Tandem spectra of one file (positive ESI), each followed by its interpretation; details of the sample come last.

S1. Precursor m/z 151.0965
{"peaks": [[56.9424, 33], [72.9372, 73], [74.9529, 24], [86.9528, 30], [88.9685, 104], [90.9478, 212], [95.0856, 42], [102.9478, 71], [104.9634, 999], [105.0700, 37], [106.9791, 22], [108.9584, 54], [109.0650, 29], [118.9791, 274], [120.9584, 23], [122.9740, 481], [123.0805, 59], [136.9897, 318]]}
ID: Ion C6H15O4+, likely [M+H]+ of C6H14O4; structure open. Some main peaks are unassigned, so the spectrum may be mixed. RT = 12.2 min

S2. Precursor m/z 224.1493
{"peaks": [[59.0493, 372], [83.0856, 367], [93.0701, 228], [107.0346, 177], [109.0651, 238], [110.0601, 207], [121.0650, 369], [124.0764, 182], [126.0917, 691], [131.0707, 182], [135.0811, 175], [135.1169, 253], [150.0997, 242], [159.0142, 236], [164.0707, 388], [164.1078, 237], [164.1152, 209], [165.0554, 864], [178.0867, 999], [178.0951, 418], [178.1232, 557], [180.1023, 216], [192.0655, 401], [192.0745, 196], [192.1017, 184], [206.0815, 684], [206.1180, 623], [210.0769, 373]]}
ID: Tentative composition C9H22NO5+. This ion alone may not settle the call. RT = 12.3 min

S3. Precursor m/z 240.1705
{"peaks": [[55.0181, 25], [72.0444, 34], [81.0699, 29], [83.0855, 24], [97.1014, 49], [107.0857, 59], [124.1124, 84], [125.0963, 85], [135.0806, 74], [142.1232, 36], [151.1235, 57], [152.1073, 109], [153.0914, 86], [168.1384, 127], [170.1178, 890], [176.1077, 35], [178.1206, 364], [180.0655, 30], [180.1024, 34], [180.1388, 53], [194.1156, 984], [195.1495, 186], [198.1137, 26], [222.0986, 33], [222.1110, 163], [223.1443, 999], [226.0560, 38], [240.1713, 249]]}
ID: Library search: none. Formula: undetermined. Mass differences fit NH3 to 223.1443, CH3NO to 195.1495. Low-mass fragments fit 151.1235 C9H15N2+, 124.1124 C8H14N+, 107.0857 C8H11+. RT = 12.1 min

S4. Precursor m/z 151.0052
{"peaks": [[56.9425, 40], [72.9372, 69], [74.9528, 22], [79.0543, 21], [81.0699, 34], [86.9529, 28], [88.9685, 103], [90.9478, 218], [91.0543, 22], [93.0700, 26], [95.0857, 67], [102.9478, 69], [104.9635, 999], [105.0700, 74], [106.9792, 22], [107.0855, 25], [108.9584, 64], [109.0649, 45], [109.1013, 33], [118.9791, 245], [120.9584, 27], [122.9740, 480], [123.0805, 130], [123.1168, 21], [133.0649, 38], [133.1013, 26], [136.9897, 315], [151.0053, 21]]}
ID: Reads as inorganic or metal-containing ion. RT = 12.1 min

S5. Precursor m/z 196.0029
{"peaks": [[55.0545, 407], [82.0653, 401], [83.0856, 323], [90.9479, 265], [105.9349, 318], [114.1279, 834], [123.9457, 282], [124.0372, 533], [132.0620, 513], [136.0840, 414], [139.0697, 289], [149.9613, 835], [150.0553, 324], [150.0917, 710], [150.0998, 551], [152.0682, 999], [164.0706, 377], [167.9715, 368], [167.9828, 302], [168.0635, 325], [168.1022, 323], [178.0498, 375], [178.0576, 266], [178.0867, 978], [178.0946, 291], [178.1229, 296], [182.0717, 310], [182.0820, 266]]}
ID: Reads as iron adduct ion (FeC4H12O5+). A better scan would help confirm this. RT = 12.3 min

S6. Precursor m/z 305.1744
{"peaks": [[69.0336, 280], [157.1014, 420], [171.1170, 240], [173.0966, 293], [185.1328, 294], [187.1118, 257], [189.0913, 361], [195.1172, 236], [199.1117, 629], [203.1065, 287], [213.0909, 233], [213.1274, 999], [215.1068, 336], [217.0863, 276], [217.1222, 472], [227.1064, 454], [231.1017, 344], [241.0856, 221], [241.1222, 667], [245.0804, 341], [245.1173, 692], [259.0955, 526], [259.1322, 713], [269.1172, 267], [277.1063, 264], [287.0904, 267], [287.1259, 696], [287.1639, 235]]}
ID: Tentative composition C18H25O4+. RT = 12.3 min.
Annotated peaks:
  287.1639 = C18H23O3+ (H2O lost)
  259.1322 = C16H19O3+ (C2H6O lost)
  245.1173 = C15H17O3+ (C3H8O lost)
  241.1222 = C16H17O2+ (C2H8O2 lost)
  231.1017 = C14H15O3+ (C4H10O lost)
  227.1064 = C15H15O2+ (C3H10O2 lost)
  217.1222 = C14H17O2+ (C4H8O2 lost)
  217.0863 = C13H13O3+ (C5H12O lost)
  215.1068 = C14H15O2+ (C4H10O2 lost)
  213.1274 = C15H17O+ (C3H8O3 lost)
  203.1065 = C13H15O2+
  199.1117 = C14H15O+
  195.1172 = C15H15+
  189.0913 = C12H13O2+
  187.1118 = C13H15O+
  185.1328 = C14H17+
  173.0966 = C12H13O+
  171.1170 = C13H15+
  157.1014 = C12H13+
  69.0336 = C4H5O+

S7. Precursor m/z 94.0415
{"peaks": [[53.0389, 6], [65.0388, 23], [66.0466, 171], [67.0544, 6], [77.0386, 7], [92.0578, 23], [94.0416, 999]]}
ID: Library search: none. Formula: undetermined. Mass differences fit CO to 66.0466. Low-mass fragments fit 65.0388 C5H5+. RT = 12.2 min

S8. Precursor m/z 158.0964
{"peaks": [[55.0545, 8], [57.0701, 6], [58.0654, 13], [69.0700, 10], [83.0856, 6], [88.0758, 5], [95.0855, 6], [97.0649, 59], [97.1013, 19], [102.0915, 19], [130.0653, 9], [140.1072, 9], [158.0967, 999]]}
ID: Ion formula C11H12N+; adduct and structure open. A better scan would help confirm this. RT = 12.1 min

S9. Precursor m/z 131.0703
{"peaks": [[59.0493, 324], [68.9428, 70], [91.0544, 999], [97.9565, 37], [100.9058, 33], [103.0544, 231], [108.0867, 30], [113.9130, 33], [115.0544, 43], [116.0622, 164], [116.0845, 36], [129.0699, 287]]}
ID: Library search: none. Formula: undetermined. Low-mass fragments fit 59.0493 C3H7O+. RT = 12.4 min

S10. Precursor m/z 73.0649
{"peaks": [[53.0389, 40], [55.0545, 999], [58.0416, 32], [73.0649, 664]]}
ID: Ion C4H9O+, likely [M+H]+ of C4H8O; structure open. Likely class: Organooxygen compounds. RT = 12.4 min.
Ranked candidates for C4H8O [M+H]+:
  Butanone, CCC(C)=O 0.47
  2-methylpropanal, CC(C)C=O 0.11
  other 0.42
Annotated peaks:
  73.0649 = C4H9O+ precursor
  55.0545 = C4H7+ (H2O lost)

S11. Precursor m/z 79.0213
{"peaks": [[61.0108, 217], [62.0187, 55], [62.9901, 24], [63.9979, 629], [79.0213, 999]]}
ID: Best structure, with high confidence: Dimethyl sulfoxide, C[S+](C)[O-] (C2H6OS, [M+H]+). RT = 12.2 min.
Ranked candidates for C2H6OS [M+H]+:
  Dimethyl sulfoxide, C[S+](C)[O-] 0.90
  other 0.10
Annotated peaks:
  79.0213 = C2H7OS+ precursor
  61.0108 = C2H5S+ (H2O lost)

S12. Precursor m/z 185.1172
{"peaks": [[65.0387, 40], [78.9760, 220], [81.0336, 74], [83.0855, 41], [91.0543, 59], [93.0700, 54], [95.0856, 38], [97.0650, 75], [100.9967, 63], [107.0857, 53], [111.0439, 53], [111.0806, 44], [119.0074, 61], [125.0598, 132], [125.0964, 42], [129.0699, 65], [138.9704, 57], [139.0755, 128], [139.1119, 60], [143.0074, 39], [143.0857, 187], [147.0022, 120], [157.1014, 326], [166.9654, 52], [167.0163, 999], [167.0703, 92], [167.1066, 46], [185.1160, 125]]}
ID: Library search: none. Formula: undetermined. Mass differences fit C2H6O to 139.0755. Low-mass fragments fit 107.0857 C8H11+, 93.0700 C7H9+. RT = 12.0 min

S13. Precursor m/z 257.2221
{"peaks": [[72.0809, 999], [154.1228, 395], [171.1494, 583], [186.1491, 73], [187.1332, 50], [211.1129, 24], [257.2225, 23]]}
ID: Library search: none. Candidate ion formulas, none certain: C14H29N2O2+ (66% of fragment height). Low-mass fragments fit 72.0809 C4H10N+. RT = 12.3 min

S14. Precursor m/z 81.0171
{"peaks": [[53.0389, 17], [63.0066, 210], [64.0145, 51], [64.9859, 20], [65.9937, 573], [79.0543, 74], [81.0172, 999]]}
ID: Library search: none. Formula: undetermined. Mass differences fit H2O to 63.0066. RT = 12.3 min

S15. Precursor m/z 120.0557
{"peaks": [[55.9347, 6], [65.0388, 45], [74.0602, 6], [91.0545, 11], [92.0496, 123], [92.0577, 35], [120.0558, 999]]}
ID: Ion formula C6H6N3+; adduct and structure open. RT = 12.1 min

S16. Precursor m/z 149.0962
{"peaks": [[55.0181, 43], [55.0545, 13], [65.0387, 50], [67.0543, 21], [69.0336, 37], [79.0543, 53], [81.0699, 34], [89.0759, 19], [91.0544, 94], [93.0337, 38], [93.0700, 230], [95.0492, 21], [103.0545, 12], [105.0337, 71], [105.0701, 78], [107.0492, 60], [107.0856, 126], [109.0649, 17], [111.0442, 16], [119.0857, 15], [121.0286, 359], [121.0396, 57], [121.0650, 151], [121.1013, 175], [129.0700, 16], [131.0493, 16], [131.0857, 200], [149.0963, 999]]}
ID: Ion formula C10H13O+; adduct and structure open. RT = 12.2 min.
Annotated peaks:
  149.0963 = C10H13O+ precursor
  131.0857 = C10H11+ (H2O lost)
  121.1013 = C9H13+ (CO lost)
  121.0650 = C8H9O+ (C2H4 lost)
  119.0857 = C9H11+ (CH2O lost)
  109.0649 = C7H9O+ (C3H4 lost)
  107.0856 = C8H11+ (C2H2O lost)
  107.0492 = C7H7O+ (C3H6 lost)
  105.0701 = C8H9+ (C2H4O lost)
  105.0337 = C7H5O+ (C3H8 lost)
  95.0492 = C6H7O+ (C4H6 lost)
  93.0700 = C7H9+ (C3H4O lost)
  93.0337 = C6H5O+ (C4H8 lost)
  91.0544 = C7H7+ (C3H6O lost)
  81.0699 = C6H9+ (C4H4O lost)
  79.0543 = C6H7+ (C4H6O lost)
  69.0336 = C4H5O+ (C6H8 lost)
  67.0543 = C5H7+ (C5H6O lost)
  65.0387 = C5H5+ (C5H8O lost)
  55.0181 = C3H3O+ (C7H10 lost)

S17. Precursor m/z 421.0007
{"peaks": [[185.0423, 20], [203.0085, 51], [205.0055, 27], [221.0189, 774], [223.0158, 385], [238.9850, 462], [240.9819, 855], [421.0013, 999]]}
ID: Tentatively Sucralose, OCC1OC(OC2(CCl)OC(CCl)C(O)C2O)C(O)C(O)C1Cl or a related isomer (C12H19Cl3O8, [M+Na]+). What was isolated is the M+2 isotope of that ion. RT = 12.1 min

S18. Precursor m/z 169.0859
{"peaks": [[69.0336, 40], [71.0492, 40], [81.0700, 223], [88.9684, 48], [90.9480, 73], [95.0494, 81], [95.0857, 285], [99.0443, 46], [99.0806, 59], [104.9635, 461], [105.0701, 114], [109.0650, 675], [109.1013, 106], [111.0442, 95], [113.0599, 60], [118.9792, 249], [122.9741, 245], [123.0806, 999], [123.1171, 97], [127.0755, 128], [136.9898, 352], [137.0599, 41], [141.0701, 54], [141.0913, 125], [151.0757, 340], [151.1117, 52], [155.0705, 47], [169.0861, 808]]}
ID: Ion C9H13O3+, likely [M+H]+ of C9H12O3; structure open. RT = 12.3 min.
Ranked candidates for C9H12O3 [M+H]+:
  Epoxyoxophorone, CC1(C)CC(=O)C2OC2(C)C1=O 0.10
  other 0.90
Annotated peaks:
  169.0861 = C9H13O3+ precursor
  155.0705 = C8H11O3+ (CH2 lost)
  151.0757 = C9H11O2+ (H2O lost)
  141.0913 = C8H13O2+ (CO lost)
  137.0599 = C8H9O2+ (CH4O lost)
  127.0755 = C7H11O2+ (C2H2O lost)
  123.0806 = C8H11O+ (CH2O2 lost)
  113.0599 = C6H9O2+ (C3H4O lost)
  111.0442 = C6H7O2+ (C3H6O lost)
  109.0650 = C7H9O+ (C2H4O2 lost)
  105.0701 = C8H9+ (CH2O2 + H2O lost)
  99.0806 = C6H11O+ (C3H2O2 lost)
  99.0443 = C5H7O2+ (C4H6O lost)
  95.0857 = C7H11+ (C2H2O3 lost)
  95.0494 = C6H7O+ (C3H6O2 lost)
  81.0700 = C6H9+ (C3H4O3 lost)

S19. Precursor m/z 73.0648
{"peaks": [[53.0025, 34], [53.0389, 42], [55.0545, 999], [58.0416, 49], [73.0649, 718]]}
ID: Ion C4H9O+, likely [M+H]+ of C4H8O; structure open. Likely class: Organooxygen compounds. RT = 12.2 min.
Ranked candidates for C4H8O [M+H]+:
  Butanone, CCC(C)=O 0.47
  2-methylpropanal, CC(C)C=O 0.11
  other 0.42
Annotated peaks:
  73.0649 = C4H9O+ precursor
  55.0545 = C4H7+ (H2O lost)

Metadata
Instrument: Q Exactive HF
Material: river surface water
Setting: river, Luxembourg monitoring
Method: LC-HRMS Q Exactive HF, positive mode
Extract: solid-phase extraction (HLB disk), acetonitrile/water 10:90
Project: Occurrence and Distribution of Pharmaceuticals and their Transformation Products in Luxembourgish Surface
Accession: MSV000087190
